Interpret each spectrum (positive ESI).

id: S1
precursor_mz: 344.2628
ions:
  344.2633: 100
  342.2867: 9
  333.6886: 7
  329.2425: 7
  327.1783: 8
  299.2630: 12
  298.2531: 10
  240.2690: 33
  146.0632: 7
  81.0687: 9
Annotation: Best ion formula, uncertain: C19H38NO2S+. A better scan would help confirm this. Retention 524 s.

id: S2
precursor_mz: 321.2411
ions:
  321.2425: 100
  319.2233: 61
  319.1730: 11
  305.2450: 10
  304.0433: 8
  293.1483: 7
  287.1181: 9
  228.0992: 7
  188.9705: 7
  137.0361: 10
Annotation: Best ion formula, uncertain: C20H33O3+. A better scan would help confirm this. Retention 525 s.

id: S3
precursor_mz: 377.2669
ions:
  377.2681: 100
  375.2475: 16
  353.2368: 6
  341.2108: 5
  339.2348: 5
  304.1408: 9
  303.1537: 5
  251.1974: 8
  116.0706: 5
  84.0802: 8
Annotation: Small ions: 116.0706 C5H10NO2+, 84.0802 C5H10N+. Often a marker: 84.0802 (lysine or pipecolate immonium); isomers are possible. Retention 526 s.

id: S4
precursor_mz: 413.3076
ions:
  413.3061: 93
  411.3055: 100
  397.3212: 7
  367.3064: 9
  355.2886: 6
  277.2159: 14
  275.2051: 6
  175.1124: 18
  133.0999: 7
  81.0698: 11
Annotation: Best ion formula, uncertain: C27H41O3+. A better scan would help confirm this. Retention 527 s.

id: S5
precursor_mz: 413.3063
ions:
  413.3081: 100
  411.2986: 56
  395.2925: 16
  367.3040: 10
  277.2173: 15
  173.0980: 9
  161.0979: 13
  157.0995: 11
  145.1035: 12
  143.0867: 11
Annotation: Best ion formula, uncertain: C27H41O3+. Retention 529 s.

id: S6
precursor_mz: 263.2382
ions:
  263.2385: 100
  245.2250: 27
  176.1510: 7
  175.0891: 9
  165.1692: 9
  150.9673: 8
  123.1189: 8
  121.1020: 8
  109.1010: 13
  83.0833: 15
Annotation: Composition C18H31O+; not identified further. A better scan would help confirm this. Retention 529 s.

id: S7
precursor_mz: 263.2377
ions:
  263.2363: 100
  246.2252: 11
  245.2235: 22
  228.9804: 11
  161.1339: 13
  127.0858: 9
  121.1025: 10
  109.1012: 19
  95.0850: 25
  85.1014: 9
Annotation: Composition C18H31O+; not identified further. May be an in-source fragment. Retention 530 s.

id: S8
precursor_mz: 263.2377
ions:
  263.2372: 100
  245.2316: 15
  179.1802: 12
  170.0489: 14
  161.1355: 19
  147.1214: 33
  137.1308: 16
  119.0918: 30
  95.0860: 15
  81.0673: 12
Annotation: Composition C18H31O+; not identified further. May be an in-source fragment. Retention 531 s.

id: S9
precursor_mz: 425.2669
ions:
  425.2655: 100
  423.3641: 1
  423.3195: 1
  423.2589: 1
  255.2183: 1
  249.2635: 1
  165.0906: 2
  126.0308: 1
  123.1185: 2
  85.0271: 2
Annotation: Best ion formula, uncertain: C25H38NaO4+. This ion alone may not settle the call. Retention 533 s.

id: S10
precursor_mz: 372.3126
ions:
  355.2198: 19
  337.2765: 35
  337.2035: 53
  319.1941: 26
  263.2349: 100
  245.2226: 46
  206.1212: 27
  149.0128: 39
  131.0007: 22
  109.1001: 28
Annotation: Tentatively the lipid MG 18:2 (C21H38O4, [M+NH4]+). Some main peaks are unassigned, so the spectrum may be mixed. Retention 533 s.

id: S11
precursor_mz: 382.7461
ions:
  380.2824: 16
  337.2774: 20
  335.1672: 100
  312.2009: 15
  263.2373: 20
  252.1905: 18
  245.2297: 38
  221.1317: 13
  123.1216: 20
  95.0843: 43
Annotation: No annotation. Retention 534 s.

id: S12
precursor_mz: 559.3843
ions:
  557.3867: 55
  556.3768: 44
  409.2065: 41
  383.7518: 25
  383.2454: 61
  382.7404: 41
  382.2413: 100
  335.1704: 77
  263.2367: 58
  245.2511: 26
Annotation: Unassigned. Retention 534 s.

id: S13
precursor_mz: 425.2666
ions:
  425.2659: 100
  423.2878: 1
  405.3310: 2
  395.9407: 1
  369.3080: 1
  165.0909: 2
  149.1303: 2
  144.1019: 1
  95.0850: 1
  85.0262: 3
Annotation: Best ion formula, uncertain: C25H38NaO4+. This ion alone may not settle the call. Retention 535 s.

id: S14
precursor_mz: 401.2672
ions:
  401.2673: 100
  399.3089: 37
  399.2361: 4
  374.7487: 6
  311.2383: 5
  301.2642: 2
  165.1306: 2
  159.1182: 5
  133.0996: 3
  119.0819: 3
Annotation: Best ion formula, uncertain: C23H38NaO4+. A better scan would help confirm this. Retention 535 s.

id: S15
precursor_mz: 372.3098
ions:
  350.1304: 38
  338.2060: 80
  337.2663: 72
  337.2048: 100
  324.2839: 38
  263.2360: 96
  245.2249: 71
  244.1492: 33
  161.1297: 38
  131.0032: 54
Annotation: Best ion formula, uncertain: C21H42NO4+. Some main peaks are unassigned, so the spectrum may be mixed. Retention 536 s.

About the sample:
Organism or sample type: Mus musculus
Acquired on: maXis
Preparation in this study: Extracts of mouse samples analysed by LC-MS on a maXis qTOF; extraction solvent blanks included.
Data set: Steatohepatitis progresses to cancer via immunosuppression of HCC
Tags: HCC, NAFLD, NASH
